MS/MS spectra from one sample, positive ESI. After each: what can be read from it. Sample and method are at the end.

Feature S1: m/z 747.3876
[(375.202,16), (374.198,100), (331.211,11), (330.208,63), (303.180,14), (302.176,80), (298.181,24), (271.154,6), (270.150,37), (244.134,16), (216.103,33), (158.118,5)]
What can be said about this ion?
[2M+H]+ of C21H27NO5; best candidate, uncertain: Spirotetramat, CCOC(=O)OC1=C(c2cc(C)ccc2C)C(=O)NC12CCC(OC)CC2. This ion alone may not settle the call. RT 3.4 min.

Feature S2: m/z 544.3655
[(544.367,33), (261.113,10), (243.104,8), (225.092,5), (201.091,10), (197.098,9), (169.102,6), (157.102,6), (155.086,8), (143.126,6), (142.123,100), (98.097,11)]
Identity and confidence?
[M+H]+ of C32H49NO6; best candidate, uncertain: CCC1CCCC(OC2CCC(N(C)C)C(C)O2)C(C)C(=O)C2=CC3C(C=CC4CC(O)CC43)C2CC(=O)O1. Class: Organooxygen compounds. RT 3.4 min.
Possible structures for C32H49NO6 [M+H]+ (probability): CCC1CCCC(OC2CCC(N(C)C)C(C)O2)C(C)C(=O)C2=CC3C(C=CC4CC(O)CC43)C2CC(=O)O1 66%; other 34%

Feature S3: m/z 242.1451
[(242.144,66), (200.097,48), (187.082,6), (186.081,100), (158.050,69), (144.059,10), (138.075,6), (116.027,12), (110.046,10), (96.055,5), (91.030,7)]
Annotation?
Precursor loses C3H6 to 200.097, C4H8 to 186.081. [M+H]+ of C10H19N5S; best candidate, uncertain: Terbutryn, CCNc1nc(NC(C)(C)C)nc(SC)n1. Class: Triazines. RT 2.9 min.
Possible structures for C10H19N5S [M+H]+ (probability): Terbutryn, CCNc1nc(NC(C)(C)C)nc(SC)n1 69%; Prometryn, CSc1nc(NC(C)C)nc(NC(C)C)n1 19%; other 12%

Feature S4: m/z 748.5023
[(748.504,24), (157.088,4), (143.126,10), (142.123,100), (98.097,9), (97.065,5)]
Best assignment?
Likely Spinetoram J, CCOC1C(OC)C(C)OC(OC2CC3CCC4C5CC(=O)OC(CC)CCCC(OC6CCC(N(C)C)C(C)O6)C(C)C(=O)C5=CC4C3C2)C1OC or a close isomer (C42H69NO10, [M+H]+). Class: Organooxygen compounds. RT 3.6 min.
Possible structures for C42H69NO10 [M+H]+ (probability): Spinetoram J, CCOC1C(OC)C(C)OC(OC2CC3CCC4C5CC(=O)OC(CC)CCCC(OC6CCC(N(C)C)C(C)O6)C(C)C(=O)C5=CC4C3C2)C1OC 34%; CCOC1C(OC)C(C)OC(OC2CC3CCC4C5CC(=O)OC(CC)CCCC(OC6CCC(N(C)C)C(C)O6)CC(=O)C5=CC4C3C2C)C1OC 10%; CCC1CCCC(OC2CCC(N(C)C)C(C)O2)C(C)C(=O)C2=CC3C4CC(OC5OC(C)C(OC)C(OC)C5OC)CC4CC(C)C3C2CC(=O)O1 5%; CCOC1C(OC)C(C)OC(OC2CC3CCC4C5CC(=O)OC(CC)CCCC(OC6CCC(CNC)C(C)O6)C(C)C(=O)C5=CC4C3C2)C1OC 4%; other 47%

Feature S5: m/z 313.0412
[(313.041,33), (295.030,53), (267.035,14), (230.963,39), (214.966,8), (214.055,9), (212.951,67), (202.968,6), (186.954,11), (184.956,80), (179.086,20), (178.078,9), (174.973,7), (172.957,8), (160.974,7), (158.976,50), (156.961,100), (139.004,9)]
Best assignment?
Precursor loses H2O to 295.030, CH2O2 to 267.035. Likely Spirodiclofen-enol, O=C1OC2(CCCCC2)C(O)=C1c1ccc(Cl)cc1Cl or a close isomer (C15H14Cl2O3, [M+H]+). Class: Benzene and substituted derivatives. RT 3.5 min.
Possible structures for C15H14Cl2O3 [M+H]+ (probability): Spirodiclofen-enol, O=C1OC2(CCCCC2)C(O)=C1c1ccc(Cl)cc1Cl 28%; O=C1OC2(CCCCC2)C(O)=C1c1c(Cl)cccc1Cl (in silico) 4%; O=C1OC2(CCCCC2)C(O)=C1c1cc(Cl)cc(Cl)c1 3%; other 65%

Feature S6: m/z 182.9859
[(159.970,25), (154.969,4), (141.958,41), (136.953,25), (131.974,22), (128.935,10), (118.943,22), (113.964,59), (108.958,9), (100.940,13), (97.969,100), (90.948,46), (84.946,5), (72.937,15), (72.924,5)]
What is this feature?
Likely inorganic or metal-containing ion. RT 1.1 min.

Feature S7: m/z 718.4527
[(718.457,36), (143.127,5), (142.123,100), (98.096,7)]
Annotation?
[M+H]+ of C40H63NO10; a weak lead is CCC1CCCC(OC2CCC(N(C)C)C(C)O2)C(C)C(=O)C2=CC3C(C=CC4CC(OC5OC(C)C(OC)C(O)C5OC)CC43)C2CC(=O)O1 or something close to it. Class: Organooxygen compounds. RT 3.0 min.
Possible structures for C40H63NO10 [M+H]+ (probability): CCC1CCCC(OC2CCC(N(C)C)C(C)O2)C(C)C(=O)C2=CC3C(C=CC4CC(OC5OC(C)C(OC)C(O)C5OC)CC43)C2CC(=O)O1 7%; Spinosyn K, CCC1CCCC(OC2CCC(N(C)C)C(C)O2)C(C)C(=O)C2=CC3C(C=CC4CC(OC5OC(C)C(O)C(OC)C5OC)CC43)C2CC(=O)O1 4%; Spinosyn H, CCC1CCCC(OC2CCC(N(C)C)C(C)O2)C(C)C(=O)C2=CC3C(C=CC4CC(OC5OC(C)C(OC)C(OC)C5O)CC43)C2CC(=O)O1 3%; other 86%

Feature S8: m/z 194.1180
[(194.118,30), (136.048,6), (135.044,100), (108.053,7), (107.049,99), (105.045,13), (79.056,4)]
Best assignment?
Precursor loses C3H9N to 135.044. Ion formula C11H16NO2+; adduct and structure open. This scan alone may not settle the call. RT 1.7 min.

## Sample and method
Instrument: maXis
Sample: run type: standard; method: LC-MS/MS, qTOF maXis II HD; material: pesticide standard mix 7
Title: Pesticide standards on the qTOF Maxis II HD in positive and negative ionisation mode. Collected for the EU project 3D-Plant2Cells
